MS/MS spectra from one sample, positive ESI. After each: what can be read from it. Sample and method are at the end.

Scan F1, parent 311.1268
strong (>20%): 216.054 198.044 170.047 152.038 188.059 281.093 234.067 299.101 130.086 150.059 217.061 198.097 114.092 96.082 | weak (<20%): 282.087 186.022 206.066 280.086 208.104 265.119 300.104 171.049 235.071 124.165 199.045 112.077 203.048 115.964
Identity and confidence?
Precursor loses CH5N to 280.086. Low-mass fragments fit 130.086 C6H12NO2+, 114.092 C6H12NO+. Candidate ion formulas, none certain: C11H23N2O6S+, score 0.11. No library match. tR 0.9 min.

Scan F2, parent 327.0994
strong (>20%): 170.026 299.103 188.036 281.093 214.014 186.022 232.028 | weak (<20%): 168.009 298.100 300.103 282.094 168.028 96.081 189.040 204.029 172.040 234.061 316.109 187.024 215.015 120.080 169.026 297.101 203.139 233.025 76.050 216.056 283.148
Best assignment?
Low-mass fragments fit 120.080 C8H10N+, 96.081 C6H10N+. Formula: undetermined. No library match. tR 0.9 min.

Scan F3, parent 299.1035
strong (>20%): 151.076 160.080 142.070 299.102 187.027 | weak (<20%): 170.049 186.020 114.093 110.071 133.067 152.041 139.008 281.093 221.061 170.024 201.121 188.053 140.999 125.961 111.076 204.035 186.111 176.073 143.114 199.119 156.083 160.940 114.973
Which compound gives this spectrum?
Precursor loses H2O to 281.093. Low-mass fragments fit 110.071 C5H8N3+. Formula: undetermined. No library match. tR 1.0 min.

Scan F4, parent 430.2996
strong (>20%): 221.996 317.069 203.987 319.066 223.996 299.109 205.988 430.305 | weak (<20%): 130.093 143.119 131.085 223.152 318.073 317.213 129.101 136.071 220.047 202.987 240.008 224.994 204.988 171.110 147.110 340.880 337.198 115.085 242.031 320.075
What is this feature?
Low-mass fragments fit 131.085 C10H11+. Formula: undetermined. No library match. tR 1.2 min.

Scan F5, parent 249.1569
strong (>20%): 136.073 [C6H11NNaO+ (loss of C6H11NO)] | weak (<20%): 115.960 133.973 137.078 141.007 180.994 94.962 209.083 96.089 111.082 174.980 209.045 114.090 123.081 [C8H11O+ (loss of C4H11N2NaO)] 139.003 186.026 187.083 110.069 198.021 227.981 240.166 85.914 216.047 180.088 116.092 113.962 148.981 126.965
What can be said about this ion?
Ion formula probably C12H22N2NaO2+. Another ion of the same compound would help confirm this. Confidence 0.80. tR 1.3 min.

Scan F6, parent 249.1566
strong (>20%): 136.073 [C6H11NNaO+ (loss of C6H11NO)] 115.956 137.075 | weak (<20%): 130.074 195.100 147.042 [C7H8NaO2+ (loss of C5H14N2)] 112.088 183.032 199.147 170.045 144.993 124.085 201.863 206.921 185.103 112.919 177.116 210.845 151.992 147.116 [C11H15+ (loss of CH7N2NaO2)] 162.977 228.074 194.939 133.066 [C9H9O+ (loss of C3H13N2NaO)] 194.019 110.070 160.069 113.962
Best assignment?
Ion formula probably C12H22N2NaO2+. Another ion of the same compound would help confirm this. Confidence 0.75. tR 1.9 min.

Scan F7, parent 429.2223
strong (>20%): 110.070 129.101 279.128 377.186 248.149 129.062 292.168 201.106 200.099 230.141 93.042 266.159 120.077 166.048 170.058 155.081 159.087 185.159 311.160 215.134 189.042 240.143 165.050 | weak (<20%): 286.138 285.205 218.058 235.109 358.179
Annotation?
Formula: undetermined. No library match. tR 2.3 min.

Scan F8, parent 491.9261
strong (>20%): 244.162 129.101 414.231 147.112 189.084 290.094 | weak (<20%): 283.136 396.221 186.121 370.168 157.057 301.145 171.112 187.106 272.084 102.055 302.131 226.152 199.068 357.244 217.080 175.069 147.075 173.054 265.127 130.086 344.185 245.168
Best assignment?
Low-mass fragments fit 130.086 C6H12NO2+, 102.055 C4H8NO2+. Formula: undetermined. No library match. tR 2.5 min.

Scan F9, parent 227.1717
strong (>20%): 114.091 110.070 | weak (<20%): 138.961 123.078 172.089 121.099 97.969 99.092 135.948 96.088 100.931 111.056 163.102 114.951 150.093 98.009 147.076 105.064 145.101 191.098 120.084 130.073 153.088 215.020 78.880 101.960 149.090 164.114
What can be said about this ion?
The ion at 114.091 would be the monomer if this is a proton-bound dimer. Formula: undetermined. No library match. tR 2.8 min.

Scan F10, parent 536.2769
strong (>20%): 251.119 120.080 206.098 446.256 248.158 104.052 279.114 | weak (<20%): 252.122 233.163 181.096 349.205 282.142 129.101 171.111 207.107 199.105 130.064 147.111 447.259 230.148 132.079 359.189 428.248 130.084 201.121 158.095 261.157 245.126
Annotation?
Low-mass fragments fit 120.080 C8H10N+. Formula: undetermined. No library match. tR 2.8 min.

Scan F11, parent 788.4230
strong (>20%): 272.158 517.272 242.147 370.205 419.226 472.250 788.420 489.275 259.174 197.126 276.130 | weak (<20%): 518.275 299.168 [C8H23N6O6+] 361.220 [C14H29N6O5+] 387.163 [C14H23N6O7+] 169.131 344.194 500.244 420.228 214.153 273.159 231.111 [C9H11N8+] 389.215 245.125 490.279 499.260 330.141 473.253
What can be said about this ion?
Ion formula probably C37H58N9O10+. Confidence 0.53. tR 2.8 min.

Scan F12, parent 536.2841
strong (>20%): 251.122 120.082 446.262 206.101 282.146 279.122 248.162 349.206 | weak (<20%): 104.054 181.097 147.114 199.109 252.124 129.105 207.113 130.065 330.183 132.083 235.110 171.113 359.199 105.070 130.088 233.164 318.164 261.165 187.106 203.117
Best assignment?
Low-mass fragments fit 171.113 C8H15N2O2+, 130.065 C9H8N+, 105.070 C8H9+. Formula: undetermined. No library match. tR 2.8 min.

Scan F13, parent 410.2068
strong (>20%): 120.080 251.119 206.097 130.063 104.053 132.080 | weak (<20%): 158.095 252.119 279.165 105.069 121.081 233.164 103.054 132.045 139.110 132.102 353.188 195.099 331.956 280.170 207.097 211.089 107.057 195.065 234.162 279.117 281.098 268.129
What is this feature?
Low-mass fragments fit 132.080 C9H10N+, 103.054 C8H7+. Formula: undetermined. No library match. tR 2.9 min.

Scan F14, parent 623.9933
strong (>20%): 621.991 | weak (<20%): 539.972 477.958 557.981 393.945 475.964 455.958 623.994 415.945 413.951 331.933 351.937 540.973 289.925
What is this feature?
Reads as inorganic or metal-containing ion. Confidence 0.80. tR 3.0 min.

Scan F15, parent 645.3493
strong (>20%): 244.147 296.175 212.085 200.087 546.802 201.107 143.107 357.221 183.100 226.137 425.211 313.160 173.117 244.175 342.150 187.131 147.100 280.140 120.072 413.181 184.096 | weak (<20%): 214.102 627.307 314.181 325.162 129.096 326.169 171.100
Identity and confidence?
Low-mass fragments fit 143.107 C8H15O2+. Formula: undetermined. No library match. tR 3.0 min.

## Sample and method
Organism or sample type: Homo sapiens
Acquired on: maXis
Preparation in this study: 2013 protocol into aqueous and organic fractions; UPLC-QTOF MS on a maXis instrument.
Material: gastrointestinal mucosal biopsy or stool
Method: organic extract, maXis
Title: Human dataset
MassIVE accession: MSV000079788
